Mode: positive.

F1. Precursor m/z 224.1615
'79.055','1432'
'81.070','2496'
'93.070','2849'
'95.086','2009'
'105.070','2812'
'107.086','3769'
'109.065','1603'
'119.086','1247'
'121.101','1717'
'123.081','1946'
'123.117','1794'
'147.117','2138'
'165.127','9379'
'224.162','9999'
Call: Best ion formula, uncertain: C11H23NNaO2+. This ion alone may not settle the call. Estimated probability 0.74. Elutes at 4.0 min.
Assigned peaks: 79.055 C6H7+ | 81.070 C6H9+ | 93.070 C7H9+ | 95.086 C7H11+ | 105.070 C8H9+ | 107.086 C8H11+ | 109.065 C7H9O+ | 119.086 C9H11+ | 121.101 C9H13+ | 123.081 C8H11O+ | 123.117 C9H15+ | 147.117 C11H15+ loss of H8NNaO2 | 165.127 C11H17O+ loss of H6NNaO | 224.162 precursor

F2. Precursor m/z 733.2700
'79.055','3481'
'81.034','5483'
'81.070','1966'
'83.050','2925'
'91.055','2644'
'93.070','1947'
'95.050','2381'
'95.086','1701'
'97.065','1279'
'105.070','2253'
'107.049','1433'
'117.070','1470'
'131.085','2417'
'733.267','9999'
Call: Likely formula C34H46O16 ([M+Na]+, ion C34H46NaO16+). This ion alone may not settle the call. Estimated probability 0.74. Elutes at 4.0 min.
Assigned peaks: 79.055 C6H7+ | 81.034 C5H5O+ | 81.070 C6H9+ | 83.050 C5H7O+ | 91.055 C7H7+ | 93.070 C7H9+ | 95.050 C6H7O+ | 95.086 C7H11+ | 97.065 C6H9O+ | 105.070 C8H9+ | 107.049 C7H7O+ | 117.070 C9H9+ | 131.085 C10H11+ | 733.267 precursor

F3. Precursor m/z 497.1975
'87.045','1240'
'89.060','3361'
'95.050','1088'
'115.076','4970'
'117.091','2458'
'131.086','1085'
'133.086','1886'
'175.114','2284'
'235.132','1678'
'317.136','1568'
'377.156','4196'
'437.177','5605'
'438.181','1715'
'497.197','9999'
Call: Best ion formula, uncertain: C22H34NaO11+. Estimated probability 0.56. Elutes at 4.0 min.
Assigned peaks: 87.045 C4H7O2+ | 89.060 C4H9O2+ | 95.050 C6H7O+ | 115.076 C6H11O2+ | 117.091 C6H13O2+ | 131.086 C10H11+ | 317.136 C16H22NaO5+ | 377.156 C18H26NaO7+ | 437.177 C20H30NaO9+ loss of C2H4O2 | 497.197 precursor

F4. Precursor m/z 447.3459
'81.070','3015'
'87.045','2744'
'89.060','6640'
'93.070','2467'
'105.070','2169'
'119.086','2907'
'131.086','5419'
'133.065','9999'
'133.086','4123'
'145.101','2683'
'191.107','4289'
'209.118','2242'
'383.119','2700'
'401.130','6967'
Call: Ion formula C28H47O4+; adduct and structure open. A better scan would help confirm this. Estimated probability 0.92. Elutes at 4.0 min.
Assigned peaks: 81.070 C6H9+ | 87.045 C4H7O2+ | 93.070 C7H9+ | 105.070 C8H9+ | 119.086 C9H11+ | 131.086 C10H11+ | 133.065 C9H9O+ | 145.101 C11H13+ | 191.107 C12H15O2+ | 209.118 C12H17O3+

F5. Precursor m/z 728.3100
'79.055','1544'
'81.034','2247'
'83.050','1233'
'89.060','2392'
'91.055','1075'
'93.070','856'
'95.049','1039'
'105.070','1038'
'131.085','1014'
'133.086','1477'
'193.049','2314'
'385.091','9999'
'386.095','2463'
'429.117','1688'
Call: Likely formula C34H46O16 ([M+NH4]+, ion C34H50NO16+). Estimated probability 0.83. Elutes at 4.0 min.
Assigned peaks: 79.055 C6H7+ | 81.034 C5H5O+ | 83.050 C5H7O+ | 89.060 C4H9O2+ | 91.055 C7H7+ | 93.070 C7H9+ | 95.049 C6H7O+ | 105.070 C8H9+ | 131.085 C10H11+ | 193.049 C10H9O4+ | 385.091 C20H17O8+
Chance of each structure for C34H46O16 [M+NH4]+: O=C(OCCOCCOCCOCCO)c1ccc(C(=O)OCCOC(=O)c2ccc(C(=O)OCCOCCOCCOCCO)cc2)cc1 (in silico): 10% | O=C(OCCOCCOCCOCCO)c1cccc(C(=O)OCCOC(=O)c2cccc(C(=O)OCCOCCOCCOCCO)c2)c1 (in silico): 3% | other: 87%

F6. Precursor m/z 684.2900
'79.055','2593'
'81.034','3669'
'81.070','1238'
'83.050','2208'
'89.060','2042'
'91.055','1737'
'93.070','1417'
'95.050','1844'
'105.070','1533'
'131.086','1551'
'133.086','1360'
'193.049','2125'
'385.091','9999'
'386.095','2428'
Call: Low-mass fragments fit 131.086 C10H11+, 105.070 C8H9+, 93.070 C7H9+, 91.055 C7H7+, 89.060 C4H9O2+, 83.050 C5H7O+, 81.070 C6H9+, 81.034 C5H5O+, 79.055 C6H7+. Commonly read as 91.055 (benzyl or tropylium), 89.060 (polyethylene glycol unit), though other structures fit. Elutes at 4.0 min.

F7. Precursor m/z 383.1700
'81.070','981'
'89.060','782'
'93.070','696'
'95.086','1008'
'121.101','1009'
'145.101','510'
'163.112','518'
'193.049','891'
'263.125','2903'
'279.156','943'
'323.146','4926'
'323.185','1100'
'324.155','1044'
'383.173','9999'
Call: Low-mass fragments fit 145.101 C11H13+, 121.101 C9H13+, 95.086 C7H11+, 93.070 C7H9+, 89.060 C4H9O2+, 81.070 C6H9+. Commonly read as 89.060 (polyethylene glycol unit), though other structures fit. Elutes at 4.0 min.

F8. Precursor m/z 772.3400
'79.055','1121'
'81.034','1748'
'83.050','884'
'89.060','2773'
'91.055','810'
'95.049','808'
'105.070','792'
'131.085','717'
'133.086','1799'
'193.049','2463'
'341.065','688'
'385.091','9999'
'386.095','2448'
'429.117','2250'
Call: Best ion formula, uncertain: C36H54NO17+. Estimated probability 0.59. Elutes at 4.1 min.
Assigned peaks: 79.055 C6H7+ | 81.034 C5H5O+ | 83.050 C5H7O+ | 89.060 C4H9O2+ | 91.055 C7H7+ | 95.049 C6H7O+ | 105.070 C8H9+ | 131.085 C10H11+ | 193.049 C10H9O4+ | 341.065 C18H13O7+ | 385.091 C20H17O8+
Chance of each structure for C36H50O17 [M+NH4]+: O=C(OCCOCCOCCOCCO)c1ccc(C(=O)OCCOCCOC(=O)c2ccc(C(=O)OCCOCCOCCOCCO)cc2)cc1 (in silico): 10% | other: 90%

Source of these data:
Species: Homo sapiens
Acquired on: Q Exactive
Preparation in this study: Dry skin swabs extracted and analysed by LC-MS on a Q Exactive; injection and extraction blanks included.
Material: skin swab, left hip (dry swab)
Time: 4 days since placement
Clinical group: pre rupture
Dataset: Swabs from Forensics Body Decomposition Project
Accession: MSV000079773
